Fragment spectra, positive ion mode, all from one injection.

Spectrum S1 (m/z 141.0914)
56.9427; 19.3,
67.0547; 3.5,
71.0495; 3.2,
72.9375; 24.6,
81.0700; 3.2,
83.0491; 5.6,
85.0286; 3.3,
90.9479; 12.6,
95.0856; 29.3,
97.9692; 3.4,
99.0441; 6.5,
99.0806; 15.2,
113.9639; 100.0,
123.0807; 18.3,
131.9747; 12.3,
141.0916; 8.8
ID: C8H13O2+; most likely C8H12O2 as [M+H]+. No structure assigned. Much of the strong signal is not assigned to this ion. Elutes at 2.3 min.

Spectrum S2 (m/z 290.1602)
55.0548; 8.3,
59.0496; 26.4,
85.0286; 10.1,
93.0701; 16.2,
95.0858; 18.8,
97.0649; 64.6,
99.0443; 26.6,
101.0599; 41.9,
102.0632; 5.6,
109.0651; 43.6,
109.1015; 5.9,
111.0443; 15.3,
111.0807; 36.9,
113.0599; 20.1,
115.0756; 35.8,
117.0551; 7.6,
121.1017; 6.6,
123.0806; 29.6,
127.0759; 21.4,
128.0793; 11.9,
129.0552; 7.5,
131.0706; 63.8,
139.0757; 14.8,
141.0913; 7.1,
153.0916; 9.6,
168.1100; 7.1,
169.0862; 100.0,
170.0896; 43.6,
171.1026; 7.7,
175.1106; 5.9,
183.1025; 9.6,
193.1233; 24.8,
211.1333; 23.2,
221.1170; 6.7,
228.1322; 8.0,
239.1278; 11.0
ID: C13H24NO6+; most likely C13H20O6 as [M+NH4]+. No structure assigned. Confidence 0.85. Elutes at 2.3 min.
Peaks:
m/z 211.1333 C12H19O3+ (CH5NO3 lost)
m/z 193.1233 C12H17O2+ (CH7NO4 lost)
m/z 183.1025 C10H15O3+
m/z 171.1026 C9H15O3+
m/z 169.0862 C9H13O3+
m/z 153.0916 C9H13O2+
m/z 141.0913 C8H13O2+
m/z 139.0757 C8H11O2+
m/z 131.0706 C6H11O3+
m/z 129.0552 C6H9O3+
m/z 127.0759 C7H11O2+
m/z 121.1017 C9H13+
m/z 117.0551 C5H9O3+
m/z 115.0756 C6H11O2+
m/z 113.0599 C6H9O2+
m/z 111.0807 C7H11O+
m/z 111.0443 C6H7O2+
m/z 109.1015 C8H13+
m/z 109.0651 C7H9O+
m/z 101.0599 C5H9O2+
m/z 99.0443 C5H7O2+
m/z 97.0649 C6H9O+
m/z 95.0858 C7H11+
m/z 93.0701 C7H9+
m/z 85.0286 C4H5O2+
m/z 59.0496 C3H7O+
m/z 55.0548 C4H7+

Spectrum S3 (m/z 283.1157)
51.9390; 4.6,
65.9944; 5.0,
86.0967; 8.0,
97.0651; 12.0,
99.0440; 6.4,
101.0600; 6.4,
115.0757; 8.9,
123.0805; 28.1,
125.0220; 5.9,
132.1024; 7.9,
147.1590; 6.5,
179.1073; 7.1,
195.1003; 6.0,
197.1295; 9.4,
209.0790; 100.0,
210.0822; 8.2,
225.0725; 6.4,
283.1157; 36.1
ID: [M+Na]+ of C12H20O6; best candidate, uncertain: 1,2,3-tripropanoylglycerol, CCC(=O)OCC(COC(=O)CC)OC(=O)CC. Confidence 0.56. Elutes at 2.3 min.
Chance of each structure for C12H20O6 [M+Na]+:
1,2,3-tripropanoylglycerol, CCC(=O)OCC(COC(=O)CC)OC(=O)CC: 0.56
1,1-di(propanoyloxy)propyl propanoate, CCC(=O)OC(CC)(OC(=O)CC)OC(=O)CC: 0.03
none of these: 0.41
Peaks:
m/z 283.1157 precursor
m/z 209.0790 C9H14NaO4+ (C3H6O2 lost)
m/z 195.1003 C9H16NaO3+ (C3H4O3 lost)
m/z 179.1073 C11H15O2+
m/z 125.0220 C4H6NaO3+
m/z 115.0757 C6H11O2+
m/z 101.0600 C5H9O2+
m/z 99.0440 C5H7O2+
m/z 97.0651 C6H9O+

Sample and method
Organism: Homo sapiens
Mass spectrometer: Q Exactive
Preparation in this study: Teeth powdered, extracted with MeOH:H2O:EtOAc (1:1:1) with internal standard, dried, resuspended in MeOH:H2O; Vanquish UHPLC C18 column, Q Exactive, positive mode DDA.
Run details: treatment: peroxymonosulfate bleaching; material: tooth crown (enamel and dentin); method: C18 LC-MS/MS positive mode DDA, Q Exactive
Dataset: phase 3 300 human teeth samples
Keywords: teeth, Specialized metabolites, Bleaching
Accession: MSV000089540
